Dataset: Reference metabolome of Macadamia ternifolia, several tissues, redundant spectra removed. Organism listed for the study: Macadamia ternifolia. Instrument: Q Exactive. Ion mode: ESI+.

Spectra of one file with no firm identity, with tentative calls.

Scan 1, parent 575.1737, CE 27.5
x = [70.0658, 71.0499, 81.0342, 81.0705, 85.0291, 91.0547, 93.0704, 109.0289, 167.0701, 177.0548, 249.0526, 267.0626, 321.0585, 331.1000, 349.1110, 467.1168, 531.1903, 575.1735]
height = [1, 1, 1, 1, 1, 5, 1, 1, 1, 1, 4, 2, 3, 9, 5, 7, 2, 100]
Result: Low-mass fragments fit 109.0289 C6H5O2+, 93.0704 C7H9+, 91.0547 C7H7+, 85.0291 C4H5O2+, 81.0705 C6H9+, 81.0342 C5H5O+, 70.0658 C4H8N+. Possible markers: 91.0547 (benzyl or tropylium), 70.0658 (proline immonium).

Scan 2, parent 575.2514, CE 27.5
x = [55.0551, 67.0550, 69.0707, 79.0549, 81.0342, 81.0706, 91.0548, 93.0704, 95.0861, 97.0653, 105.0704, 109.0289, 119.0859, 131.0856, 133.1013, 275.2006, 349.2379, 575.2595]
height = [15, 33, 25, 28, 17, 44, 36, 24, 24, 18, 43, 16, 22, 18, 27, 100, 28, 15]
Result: Low-mass fragments fit 133.1013 C10H13+, 131.0856 C10H11+, 119.0859 C9H11+, 109.0289 C6H5O2+, 105.0704 C8H9+, 97.0653 C6H9O+, 95.0861 C7H11+, 93.0704 C7H9+, 91.0548 C7H7+, 81.0706 C6H9+, 81.0342 C5H5O+, 79.0549 C6H7+. Possible markers: 91.0548 (benzyl or tropylium).

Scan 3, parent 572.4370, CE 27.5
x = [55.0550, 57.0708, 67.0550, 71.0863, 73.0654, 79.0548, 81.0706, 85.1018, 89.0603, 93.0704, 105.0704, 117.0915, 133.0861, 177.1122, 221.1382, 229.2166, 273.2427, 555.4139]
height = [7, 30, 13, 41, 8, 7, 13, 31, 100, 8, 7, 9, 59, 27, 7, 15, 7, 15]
ann = ["C4H7+", "C4H9+", "C5H7+", "C5H11+", "C4H9O+", "C6H7+", "C6H9+", "C6H13+", "C4H9O2+", "C7H9+", "C8H9+", "C6H13O2+", "C6H13O3+", "C8H17O4+", "C10H21O5+", "C14H29O2+", "C16H33O3+", ""]
Result: [M+NH4]+ of C28H58O10; a weak lead is CCCCCCCCCCOCCOCCOCCOCCOCCOCCOCCOCCOCCO or something close to it. Class: Organooxygen compounds.
Candidates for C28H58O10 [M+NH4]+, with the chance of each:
CCCCCCCCCCOCCOCCOCCOCCOCCOCCOCCOCCOCCO 51%
CC(C)CCCCCCCOCCOCCOCCOCCOCCOCCOCCOCCOCCO 4%
something else 45%

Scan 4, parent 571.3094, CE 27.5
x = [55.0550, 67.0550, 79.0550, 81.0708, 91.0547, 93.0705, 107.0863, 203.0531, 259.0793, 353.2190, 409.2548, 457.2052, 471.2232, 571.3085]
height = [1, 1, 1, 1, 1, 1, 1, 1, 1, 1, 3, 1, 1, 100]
ann = ["C4H7+", "C5H7+", "C6H7+", "C6H9+", "C7H7+", "C7H9+", "C8H11+", "C6H12NaO6+", "C9H16NaO7+", "C16H33O8+", "", "C20H34NaO10+", "", "C27H48NaO11+ precursor"]
Result: C27H48NaO11+; most likely C27H48O11 as [M+Na]+. No structure assigned.

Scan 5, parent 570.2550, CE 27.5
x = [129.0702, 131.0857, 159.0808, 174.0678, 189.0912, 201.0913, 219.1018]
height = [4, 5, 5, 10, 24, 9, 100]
ann = ["C10H9+", "C10H11+", "C11H11O+", "C11H10O2+•", "C12H13O2+", "C13H13O2+", "C13H15O3+"]
Result: [M+NH4]+ of C27H36O12; a weak lead is 5'-Methoxyisolariciresinol 3alpha-O-beta-glucopyranoside, COc1cc2c(cc1O)C(c1cc(OC)c(O)c(OC)c1)C(COC1OC(CO)C(O)C(O)C1O)C(CO)C2 or something close to it. Class: Lignan glycosides.
Candidates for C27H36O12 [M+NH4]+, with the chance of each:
5'-Methoxyisolariciresinol 3alpha-O-beta-glucopyranoside, COc1cc2c(cc1O)C(c1cc(OC)c(O)c(OC)c1)C(COC1OC(CO)C(O)C(O)C1O)C(CO)C2 17%
Lyoniside, COc1cc(C2c3c(cc(OC)c(O)c3OC)CC(CO)C2COC2OCC(O)C(O)C2O)cc(OC)c1O 13%
something else 70%

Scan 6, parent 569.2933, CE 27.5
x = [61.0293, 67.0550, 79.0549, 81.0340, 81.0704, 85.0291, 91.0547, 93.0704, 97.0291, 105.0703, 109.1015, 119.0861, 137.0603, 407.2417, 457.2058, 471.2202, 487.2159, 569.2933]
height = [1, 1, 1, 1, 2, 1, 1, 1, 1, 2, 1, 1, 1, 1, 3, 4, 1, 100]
ann = ["C2H5O2+", "C5H7+", "C6H7+", "C5H5O+", "C6H9+", "C4H5O2+", "C7H7+", "C7H9+", "C5H5O2+", "C8H9+", "C8H13+", "C9H11+", "C8H9O2+", "C21H36NaO6+", "C20H34NaO10+", "C21H36NaO10+ (C6H10O lost)", "C21H36NaO11+ (C6H10 lost)", "C27H46NaO11+ precursor"]
Result: C27H46NaO11+; most likely C27H46O11 as [M+Na]+. No structure assigned.

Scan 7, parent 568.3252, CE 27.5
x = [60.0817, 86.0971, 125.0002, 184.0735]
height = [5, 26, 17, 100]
ann = ["C3H10N+", "C5H12N+", "C2H6O4P+", "C5H15NO4P+"]
Result: A weak lead: PC 18:1;O2, C26H50NO10P, [M+H]+.

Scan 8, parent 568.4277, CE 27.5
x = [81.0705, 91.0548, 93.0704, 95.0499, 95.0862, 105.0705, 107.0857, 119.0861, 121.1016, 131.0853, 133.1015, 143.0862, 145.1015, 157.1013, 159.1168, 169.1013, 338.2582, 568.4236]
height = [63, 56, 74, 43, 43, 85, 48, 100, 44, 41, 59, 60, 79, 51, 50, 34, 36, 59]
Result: Low-mass fragments fit 169.1013 C13H13+, 159.1168 C12H15+, 157.1013 C12H13+, 145.1015 C11H13+, 143.0862 C11H11+, 133.1015 C10H13+, 131.0853 C10H11+, 121.1016 C9H13+, 119.0861 C9H11+, 107.0857 C8H11+, 105.0705 C8H9+, 95.0862 C7H11+, 95.0499 C6H7O+, 93.0704 C7H9+, 91.0548 C7H7+, 81.0705 C6H9+. Possible markers: 91.0548 (benzyl or tropylium).

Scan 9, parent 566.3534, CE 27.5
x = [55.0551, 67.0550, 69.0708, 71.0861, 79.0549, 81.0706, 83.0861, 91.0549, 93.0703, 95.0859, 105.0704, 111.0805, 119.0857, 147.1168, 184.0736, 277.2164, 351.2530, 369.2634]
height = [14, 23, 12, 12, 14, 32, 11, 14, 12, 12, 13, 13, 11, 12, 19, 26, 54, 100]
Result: Formula candidates: C27H52NO11+, score 0.51. Assuming C27H52NO11+: main product ions: 369.2634 C21H37O5+, 277.2164 C18H29O2+, 147.1168 C11H15+, 119.0857 C9H11+, 111.0805 C7H11O+, 105.0704 C8H9+, 95.0859 C7H11+, 93.0703 C7H9+, 91.0549 C7H7+, 83.0861 C6H11+, 81.0706 C6H9+, 79.0549 C6H7+, 71.0861 C5H11+, 69.0708 C5H9+, 67.0550 C5H7+, 55.0551 C4H7+.

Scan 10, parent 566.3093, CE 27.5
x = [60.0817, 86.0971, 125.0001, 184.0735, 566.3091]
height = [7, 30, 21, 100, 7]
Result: Formula candidates: C26H49NO10P+, score 0.57; C31H45NNaO7+, score 0.37. Top candidate: [M+H]+ of C26H48NO10P. Assuming C26H49NO10P+: assigned ions: 184.0735 C5H15NO4P+, 125.0001 C2H6O4P+, 86.0971 C5H12N+, 60.0817 C3H10N+.

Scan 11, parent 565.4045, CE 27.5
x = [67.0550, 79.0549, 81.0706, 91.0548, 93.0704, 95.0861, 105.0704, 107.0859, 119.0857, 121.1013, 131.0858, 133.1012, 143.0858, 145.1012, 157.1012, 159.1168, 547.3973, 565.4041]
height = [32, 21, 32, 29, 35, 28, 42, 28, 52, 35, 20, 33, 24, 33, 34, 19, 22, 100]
ann = ["C5H7+", "C6H7+", "C6H9+", "C7H7+", "C7H9+", "C7H11+", "C8H9+", "C8H11+", "C9H11+", "C9H13+", "C10H11+", "C10H13+", "C11H11+", "C11H13+", "C12H13+", "C12H15+", "", "C40H53O2+ precursor"]
Result: [M+H]+ of C40H52O2; a weak lead is CC(C#CC1=C(C)CC(O)CC1(C)C)=CC=CC(C)=CC=CC=C(C)C=CC=C(C)C#CC1C(C)=CC(O)CC1(C)C or something close to it. Class: Prenol lipids.
Candidates, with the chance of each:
violaxanthin, CC(C=CC=C(C)C=CC12OC1(C)CC(O)CC2(C)C)=CC=CC=C(C)C=CC=C(C)C=CC12OC1(C)CC(O)CC2(C)C as [M+H-2H2O]+ 5%
CC(C#CC1=C(C)CC(O)CC1(C)C)=CC=CC(C)=CC=CC=C(C)C=CC=C(C)C#CC1C(C)=CC(O)CC1(C)C as [M+H]+ 5%
something else 90%

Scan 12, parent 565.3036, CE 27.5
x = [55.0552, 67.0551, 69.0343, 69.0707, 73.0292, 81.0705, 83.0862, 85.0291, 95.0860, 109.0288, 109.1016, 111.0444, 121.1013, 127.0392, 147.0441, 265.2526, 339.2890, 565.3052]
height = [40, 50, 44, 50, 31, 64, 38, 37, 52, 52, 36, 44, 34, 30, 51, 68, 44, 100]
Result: Low-mass fragments fit 127.0392 C6H7O3+, 121.1013 C9H13+, 111.0444 C6H7O2+, 109.1016 C8H13+, 109.0288 C6H5O2+, 95.0860 C7H11+, 85.0291 C4H5O2+, 83.0862 C6H11+, 81.0705 C6H9+.

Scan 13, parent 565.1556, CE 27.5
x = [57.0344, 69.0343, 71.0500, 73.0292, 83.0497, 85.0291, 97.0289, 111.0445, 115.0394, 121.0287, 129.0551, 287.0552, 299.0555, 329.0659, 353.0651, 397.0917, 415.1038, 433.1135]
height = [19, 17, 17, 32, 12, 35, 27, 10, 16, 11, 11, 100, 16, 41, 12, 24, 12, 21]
ann = ["C3H5O+", "C4H5O+", "C4H7O+", "C3H5O2+", "C5H7O+", "C4H5O2+", "C5H5O2+", "C6H7O2+", "C5H7O3+", "C7H5O2+", "C6H9O3+", "C15H11O6+", "C16H11O6+", "C17H13O7+", "", "C21H17O8+", "C21H19O9+", "C21H21O10+"]
Result: [M+H]+ of C26H28O14; a weak lead is CC1OC(OC2C(Oc3c(-c4ccc(O)cc4)oc4cc(O)cc(O)c4c3=O)OCC(O)C2O)C(O)C(O)C1O or something close to it.

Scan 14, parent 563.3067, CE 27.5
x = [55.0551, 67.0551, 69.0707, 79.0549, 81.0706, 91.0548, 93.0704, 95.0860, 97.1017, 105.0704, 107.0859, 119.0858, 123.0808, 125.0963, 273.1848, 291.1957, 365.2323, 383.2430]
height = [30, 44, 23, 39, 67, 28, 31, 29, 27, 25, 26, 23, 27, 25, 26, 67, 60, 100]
ann = ["C4H7+", "C5H7+", "C5H9+", "C6H7+", "C6H9+", "C7H7+", "C7H9+", "C7H11+", "C7H13+", "C8H9+", "C8H11+", "C9H11+", "C8H11O+", "C8H13O+", "C18H25O2+", "C18H27O3+", "C21H33O5+", "C21H35O6+"]
Result: C27H47O12+; most likely C27H46O12 as [M+H]+. No structure assigned.

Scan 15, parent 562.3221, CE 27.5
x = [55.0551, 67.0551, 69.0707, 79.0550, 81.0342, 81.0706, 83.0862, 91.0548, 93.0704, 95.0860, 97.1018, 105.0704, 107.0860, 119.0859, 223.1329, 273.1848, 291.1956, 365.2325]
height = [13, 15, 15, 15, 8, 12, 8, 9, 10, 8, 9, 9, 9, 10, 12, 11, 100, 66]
ann = ["C4H7+", "C5H7+", "C5H9+", "C6H7+", "C5H5O+", "C6H9+", "C6H11+", "C7H7+", "C7H9+", "C7H11+", "C7H13+", "C8H9+", "C8H11+", "C9H11+", "C13H19O3+", "C18H25O2+", "C18H27O3+", "C21H33O5+"]
Result: C27H48NO11+; most likely C27H44O11 as [M+NH4]+. No structure assigned.

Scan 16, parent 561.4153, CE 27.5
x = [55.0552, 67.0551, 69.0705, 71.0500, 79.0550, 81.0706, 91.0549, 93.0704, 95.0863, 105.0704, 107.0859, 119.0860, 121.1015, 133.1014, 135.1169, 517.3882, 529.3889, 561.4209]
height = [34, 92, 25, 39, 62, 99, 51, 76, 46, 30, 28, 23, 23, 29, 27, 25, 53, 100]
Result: Precursor loses CH4O to 529.3889. Low-mass fragments fit 135.1169 C10H15+, 133.1014 C10H13+, 121.1015 C9H13+, 119.0860 C9H11+, 107.0859 C8H11+, 105.0704 C8H9+, 95.0863 C7H11+, 93.0704 C7H9+, 91.0549 C7H7+, 81.0706 C6H9+, 69.0705 C5H9+. Possible markers: 91.0549 (benzyl or tropylium).

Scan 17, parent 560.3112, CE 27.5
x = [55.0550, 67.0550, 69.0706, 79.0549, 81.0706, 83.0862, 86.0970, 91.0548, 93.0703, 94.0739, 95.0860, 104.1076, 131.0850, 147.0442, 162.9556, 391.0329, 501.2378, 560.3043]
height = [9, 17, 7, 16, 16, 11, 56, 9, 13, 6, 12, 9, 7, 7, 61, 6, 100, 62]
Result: Precursor loses C3H9N to 501.2378. Low-mass fragments fit 104.1076 C5H14NO+, 95.0860 C7H11+, 93.0703 C7H9+, 91.0548 C7H7+, 86.0970 C5H12N+, 83.0862 C6H11+, 81.0706 C6H9+, 79.0549 C6H7+, 69.0706 C5H9+. Possible markers: 86.0970 (leucine or isoleucine immonium).

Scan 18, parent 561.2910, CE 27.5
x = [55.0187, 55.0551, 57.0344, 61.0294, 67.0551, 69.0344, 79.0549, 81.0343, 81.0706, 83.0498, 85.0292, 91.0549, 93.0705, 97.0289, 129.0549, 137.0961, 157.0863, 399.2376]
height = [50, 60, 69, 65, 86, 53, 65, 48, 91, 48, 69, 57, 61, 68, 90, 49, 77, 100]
ann = ["C3H3O+", "C4H7+", "C3H5O+", "C2H5O2+", "C5H7+", "C4H5O+", "C6H7+", "C5H5O+", "C6H9+", "C5H7O+", "C4H5O2+", "C7H7+", "C7H9+", "C5H5O2+", "C6H9O3+", "C9H13O+", "C8H13O3+", "C21H35O7+"]
Result: Best ion formula, uncertain: C27H45O12+.

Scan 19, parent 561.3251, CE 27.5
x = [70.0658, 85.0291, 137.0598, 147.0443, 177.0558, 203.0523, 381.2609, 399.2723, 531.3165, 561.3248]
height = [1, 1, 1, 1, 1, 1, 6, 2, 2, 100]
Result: Precursor loses CH2O to 531.3165, C6H10O5 to 399.2723, C6H12O6 to 381.2609. Low-mass fragments fit 85.0291 C4H5O2+, 70.0658 C4H8N+.

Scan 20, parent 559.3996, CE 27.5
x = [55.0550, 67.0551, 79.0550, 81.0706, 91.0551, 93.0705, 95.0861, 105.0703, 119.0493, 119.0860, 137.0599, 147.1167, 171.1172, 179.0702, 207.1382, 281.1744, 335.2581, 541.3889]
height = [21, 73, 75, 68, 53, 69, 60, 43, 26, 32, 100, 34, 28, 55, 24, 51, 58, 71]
ann = ["C4H7+", "C5H7+", "C6H7+", "C6H9+", "C7H7+", "C7H9+", "C7H11+", "C8H9+", "C8H7O+", "C9H11+", "C8H9O2+", "C11H15+", "C13H15+", "C10H11O3+", "C13H19O2+", "C16H25O4+", "C21H35O3+", "C34H53O5+ (H2O lost)"]
Result: Best ion formula, uncertain: C34H55O6+.

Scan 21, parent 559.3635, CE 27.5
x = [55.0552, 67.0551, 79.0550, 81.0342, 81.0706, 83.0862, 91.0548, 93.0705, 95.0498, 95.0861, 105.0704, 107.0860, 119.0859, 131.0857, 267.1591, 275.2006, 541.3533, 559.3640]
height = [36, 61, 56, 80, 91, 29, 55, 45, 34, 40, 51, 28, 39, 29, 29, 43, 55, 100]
ann = ["C4H7+", "C5H7+", "C6H7+", "C5H5O+", "C6H9+", "C6H11+", "C7H7+", "C7H9+", "C6H7O+", "C7H11+", "C8H9+", "C8H11+", "C9H11+", "C10H11+", "C15H23O4+", "C18H27O2+", "C33H49O6+ (H2O lost)", "C33H51O7+ precursor"]
Result: Best ion formula, uncertain: C33H51O7+.

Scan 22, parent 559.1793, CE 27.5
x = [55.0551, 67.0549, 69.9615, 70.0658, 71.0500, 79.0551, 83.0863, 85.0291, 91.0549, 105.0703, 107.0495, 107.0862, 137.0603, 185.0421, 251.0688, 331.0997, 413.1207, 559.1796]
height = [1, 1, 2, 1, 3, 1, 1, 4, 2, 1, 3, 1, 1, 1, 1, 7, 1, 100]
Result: Precursor loses C6H10O4 to 413.1207. Low-mass fragments fit 137.0603 C8H9O2+, 107.0862 C8H11+, 107.0495 C7H7O+, 105.0703 C8H9+, 91.0549 C7H7+, 85.0291 C4H5O2+, 70.0658 C4H8N+, 67.0549 C5H7+. Possible markers: 91.0549 (benzyl or tropylium).

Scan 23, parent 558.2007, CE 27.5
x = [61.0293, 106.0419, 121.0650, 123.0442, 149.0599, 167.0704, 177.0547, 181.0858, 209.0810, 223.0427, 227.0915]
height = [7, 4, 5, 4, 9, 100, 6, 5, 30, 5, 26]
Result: Formula candidates: C25H36NO11S+, score 0.81. Assuming C25H36NO11S+: main product ions: 227.0915 C11H15O5+, 223.0427 C11H11O3S+, 209.0810 C11H13O4+, 181.0858 C10H13O3+, 177.0547 C10H9O3+, 167.0704 C9H11O3+, 149.0599 C9H9O2+, 123.0442 C7H7O2+, 121.0650 C8H9O+, 61.0293 C2H5O2+.

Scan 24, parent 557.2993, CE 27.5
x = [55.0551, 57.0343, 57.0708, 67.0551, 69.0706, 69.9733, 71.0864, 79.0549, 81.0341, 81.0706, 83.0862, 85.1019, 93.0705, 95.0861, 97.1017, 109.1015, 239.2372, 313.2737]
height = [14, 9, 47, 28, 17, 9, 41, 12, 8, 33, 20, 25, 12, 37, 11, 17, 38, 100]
ann = ["C4H7+", "C3H5O+", "C4H9+", "C5H7+", "C5H9+", "", "C5H11+", "C6H7+", "C5H5O+", "C6H9+", "C6H11+", "C6H13+", "C7H9+", "C7H11+", "C7H13+", "C8H13+", "C16H31O+", "C19H37O3+"]
Result: Probably SQMG 16:0, C25H48O11S, as [M+H]+.

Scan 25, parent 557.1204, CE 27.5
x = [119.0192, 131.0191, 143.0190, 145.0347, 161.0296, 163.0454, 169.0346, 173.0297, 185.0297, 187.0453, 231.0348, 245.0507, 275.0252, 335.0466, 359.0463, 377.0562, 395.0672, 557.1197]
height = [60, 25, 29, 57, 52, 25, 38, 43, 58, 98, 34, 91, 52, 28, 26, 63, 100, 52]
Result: Precursor loses C6H10O5 to 395.0672, C6H12O6 to 377.0562.
